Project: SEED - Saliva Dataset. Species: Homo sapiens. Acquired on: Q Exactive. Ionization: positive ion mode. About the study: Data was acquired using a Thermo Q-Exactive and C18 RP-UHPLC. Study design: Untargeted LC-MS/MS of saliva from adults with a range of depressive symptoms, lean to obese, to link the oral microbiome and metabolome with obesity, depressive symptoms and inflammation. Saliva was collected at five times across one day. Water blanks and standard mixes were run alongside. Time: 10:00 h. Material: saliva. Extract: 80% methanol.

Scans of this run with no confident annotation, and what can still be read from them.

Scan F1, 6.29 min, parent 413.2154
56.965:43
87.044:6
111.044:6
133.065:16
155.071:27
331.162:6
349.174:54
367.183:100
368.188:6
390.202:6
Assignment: Low-mass fragments fit 155.071 C8H11O3+, 111.044 C6H7O2+, 87.044 C4H7O2+.

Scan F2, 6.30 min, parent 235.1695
57.070:19 C4H9+
59.050:5 C3H7O+
85.029:4 C4H5O2+
87.044:8 C4H7O2+
99.044:8 C5H7O2+
109.029:2 C6H5O2+
123.044:3 C7H7O2+
141.055:2
179.107:25 C11H15O2+
235.170:100 precursor
Assignment: Likely 3,5-Ditert-butyl-4-hydroxybenzaldehyde, CC(C)(C)c1cc(C=O)cc(C(C)(C)C)c1O (C15H22O2, [M+H]+).
Chance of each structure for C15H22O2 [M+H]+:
  3,5-Ditert-butyl-4-hydroxybenzaldehyde, CC(C)(C)c1cc(C=O)cc(C(C)(C)C)c1O 0.78
  3,5-Di-tert-butylsalicylaldehyde, CC(C)(C)c1cc(C=O)c(O)c(C(C)(C)C)c1 0.12
  other 0.10

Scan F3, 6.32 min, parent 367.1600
81.034:36 C5H5O+
83.049:14 C5H7O+
85.029:15 C4H5O2+
95.049:39 C6H7O+
99.044:46 C5H7O2+
109.028:11 C6H5O2+
127.039:24 C6H7O3+
133.065:24 C9H9O+
141.055:41 C7H9O3+
155.071:100 C8H11O3+
Assignment: Tentative composition C15H27O10+.
